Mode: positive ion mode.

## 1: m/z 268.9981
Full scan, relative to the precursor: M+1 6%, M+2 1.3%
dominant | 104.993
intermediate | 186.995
Likely salt cluster ion: C6H9O6Na4+. tR 0.5 min.

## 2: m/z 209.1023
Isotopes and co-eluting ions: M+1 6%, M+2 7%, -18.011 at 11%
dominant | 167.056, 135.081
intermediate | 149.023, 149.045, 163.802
Tentative composition C8H17O6+. tR 0.6 min.
Fragment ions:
167.056 C5H11O6+ loss of C3H6
149.045 C5H9O5+ loss of C3H8O
Chance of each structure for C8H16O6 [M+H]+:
propan-2-yl (2S,3R,4R)-2,3,4,5-tetrahydroxypentanoate, CC(C)OC(=O)C(O)C(O)C(O)CO, p=0.19
something else, p=0.81

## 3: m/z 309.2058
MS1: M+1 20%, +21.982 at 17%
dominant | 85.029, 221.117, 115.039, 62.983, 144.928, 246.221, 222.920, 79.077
Tentative composition C18H29O4+. This scan alone may not settle the call. tR 0.7 min.

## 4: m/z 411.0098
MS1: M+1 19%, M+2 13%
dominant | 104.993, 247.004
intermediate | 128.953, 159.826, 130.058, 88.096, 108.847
Ranked ion formulas (unconfirmed): C10H13N4O10P2+ (64% of fragment height). tR 0.5 min.

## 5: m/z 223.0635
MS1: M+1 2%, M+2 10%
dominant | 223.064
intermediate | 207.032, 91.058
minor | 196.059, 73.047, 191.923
Likely siloxane background ion. This scan alone may not settle the call. tR 0.7 min.

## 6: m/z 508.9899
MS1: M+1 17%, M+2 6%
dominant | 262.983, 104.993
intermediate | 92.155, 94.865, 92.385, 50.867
Likely inorganic or metal-containing ion. This scan alone may not settle the call. tR 0.6 min.

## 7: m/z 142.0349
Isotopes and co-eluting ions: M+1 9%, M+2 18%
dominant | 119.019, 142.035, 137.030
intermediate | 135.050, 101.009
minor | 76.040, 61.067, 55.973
Likely magnesium adduct ion: MgC4H8NO3+. tR 0.6 min.

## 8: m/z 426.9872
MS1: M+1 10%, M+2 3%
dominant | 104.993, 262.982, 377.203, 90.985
Likely inorganic or metal-containing ion. This scan alone may not settle the call. tR 0.6 min.

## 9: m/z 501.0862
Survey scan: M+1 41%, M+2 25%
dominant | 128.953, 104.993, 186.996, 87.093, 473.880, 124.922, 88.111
Tentative composition C23H21F3KN2O3S+. This ion alone may not settle the call. tR 0.5 min.

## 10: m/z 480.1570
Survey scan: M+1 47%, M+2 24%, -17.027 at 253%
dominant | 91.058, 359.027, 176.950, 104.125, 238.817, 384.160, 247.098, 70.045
Likely metal adduct ion. This scan alone may not settle the call. tR 0.5 min.

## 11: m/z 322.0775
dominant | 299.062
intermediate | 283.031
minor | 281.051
Likely siloxane background ion. tR 0.7 min.

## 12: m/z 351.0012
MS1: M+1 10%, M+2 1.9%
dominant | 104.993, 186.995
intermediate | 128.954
Likely salt cluster ion: C8H12O8Na5+. tR 0.5 min.

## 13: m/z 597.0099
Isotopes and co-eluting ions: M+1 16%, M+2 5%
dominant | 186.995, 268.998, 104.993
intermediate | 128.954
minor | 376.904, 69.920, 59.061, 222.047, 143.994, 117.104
Likely salt cluster ion: C14H21O14Na8+. tR 0.5 min.

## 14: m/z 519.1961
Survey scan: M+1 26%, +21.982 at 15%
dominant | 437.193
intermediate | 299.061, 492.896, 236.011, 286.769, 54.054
Likely siloxane background ion. This scan alone may not settle the call. tR 0.5 min.

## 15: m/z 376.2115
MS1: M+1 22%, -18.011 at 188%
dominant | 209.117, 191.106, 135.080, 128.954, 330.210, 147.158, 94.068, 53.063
[M+NH4]+ of C21H26O5, probably Bisphenol A (2,3-dihydroxypropyl) glycidyl ether, CC(C)(c1ccc(OCC(O)CO)cc1)c1ccc(OCC2CO2)cc1. tR 0.7 min.

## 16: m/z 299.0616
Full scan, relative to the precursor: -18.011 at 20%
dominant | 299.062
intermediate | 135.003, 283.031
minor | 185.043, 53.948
Tentative composition C12H16N2O3PS+. This scan alone may not settle the call. tR 0.6 min.
Fragment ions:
299.062 C12H16N2O3PS+ precursor
283.031 C11H12N2O3PS+ loss of CH4

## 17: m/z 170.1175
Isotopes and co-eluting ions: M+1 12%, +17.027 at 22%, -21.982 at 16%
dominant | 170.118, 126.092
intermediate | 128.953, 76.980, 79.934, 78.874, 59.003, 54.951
Tentative composition C9H16NO2+. tR 0.6 min.

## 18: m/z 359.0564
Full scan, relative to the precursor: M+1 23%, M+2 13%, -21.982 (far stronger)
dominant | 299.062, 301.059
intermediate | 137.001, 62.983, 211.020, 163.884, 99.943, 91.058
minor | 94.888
Likely siloxane background ion. tR 0.7 min.

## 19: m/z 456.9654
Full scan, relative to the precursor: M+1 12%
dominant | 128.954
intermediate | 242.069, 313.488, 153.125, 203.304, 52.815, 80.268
Likely inorganic or metal-containing ion. This scan alone may not settle the call. tR 0.6 min.

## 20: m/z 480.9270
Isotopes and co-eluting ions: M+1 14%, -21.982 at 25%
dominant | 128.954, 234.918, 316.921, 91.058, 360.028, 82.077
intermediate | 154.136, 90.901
Likely inorganic or metal-containing ion. tR 0.4 min.

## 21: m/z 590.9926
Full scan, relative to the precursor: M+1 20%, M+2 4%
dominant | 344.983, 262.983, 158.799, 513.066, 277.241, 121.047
Likely inorganic or metal-containing ion. This scan alone may not settle the call. tR 0.6 min.

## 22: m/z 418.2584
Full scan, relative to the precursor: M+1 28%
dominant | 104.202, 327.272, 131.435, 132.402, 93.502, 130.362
Tentative composition C24H36NO5+. This scan alone may not settle the call. Much of the strong signal is not assigned to this ion. tR 0.7 min.

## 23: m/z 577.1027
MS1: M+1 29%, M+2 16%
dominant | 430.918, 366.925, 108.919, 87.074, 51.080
Likely inorganic or metal-containing ion. tR 0.5 min.

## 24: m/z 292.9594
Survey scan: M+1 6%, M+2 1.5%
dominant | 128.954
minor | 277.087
Likely inorganic or metal-containing ion. tR 0.7 min.

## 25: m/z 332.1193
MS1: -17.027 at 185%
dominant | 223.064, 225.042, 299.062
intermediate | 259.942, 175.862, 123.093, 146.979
Likely siloxane background ion. tR 0.7 min.

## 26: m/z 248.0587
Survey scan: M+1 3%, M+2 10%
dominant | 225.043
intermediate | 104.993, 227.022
Likely siloxane background ion. tR 0.7 min.

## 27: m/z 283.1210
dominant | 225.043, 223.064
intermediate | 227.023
Likely siloxane background ion. tR 0.7 min.

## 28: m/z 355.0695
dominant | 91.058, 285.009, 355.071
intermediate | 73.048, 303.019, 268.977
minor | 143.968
Likely siloxane background ion. tR 0.6 min.

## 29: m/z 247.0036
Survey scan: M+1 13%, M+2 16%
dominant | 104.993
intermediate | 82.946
Ranked ion formulas (unconfirmed): C5H12O7PS+ (61% of fragment height). tR 0.5 min.

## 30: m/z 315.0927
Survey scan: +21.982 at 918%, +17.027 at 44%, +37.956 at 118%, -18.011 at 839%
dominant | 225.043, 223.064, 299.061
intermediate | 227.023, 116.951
Likely siloxane background ion. tR 0.7 min.

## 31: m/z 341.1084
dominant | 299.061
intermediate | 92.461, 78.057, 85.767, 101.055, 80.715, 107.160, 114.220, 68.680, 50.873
Likely siloxane background ion. This scan alone may not settle the call. tR 0.7 min.

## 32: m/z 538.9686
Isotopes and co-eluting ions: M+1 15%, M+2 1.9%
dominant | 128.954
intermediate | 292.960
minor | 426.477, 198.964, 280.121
Likely inorganic or metal-containing ion. This scan alone may not settle the call. tR 0.5 min.

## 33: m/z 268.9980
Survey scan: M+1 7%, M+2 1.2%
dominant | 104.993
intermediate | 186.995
Likely salt cluster ion: C6H9O6Na4+. tR 0.6 min.

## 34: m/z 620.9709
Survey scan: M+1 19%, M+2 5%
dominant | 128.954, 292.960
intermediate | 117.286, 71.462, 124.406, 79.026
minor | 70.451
Likely inorganic or metal-containing ion. This scan alone may not settle the call. tR 0.5 min.

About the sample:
Organism or sample type: Homo sapiens
Instrument: Thermo Scientific Q Exactive Orbitrap
This injection: treatment: intracerebroventricular transplantation of allogeneic neural stem cells; clinical group: secondary progressive multiple sclerosis; material: cerebrospinal fluid; time: 1 month after transplantation; method: lipidomics positive mode; time group: FU1
Title: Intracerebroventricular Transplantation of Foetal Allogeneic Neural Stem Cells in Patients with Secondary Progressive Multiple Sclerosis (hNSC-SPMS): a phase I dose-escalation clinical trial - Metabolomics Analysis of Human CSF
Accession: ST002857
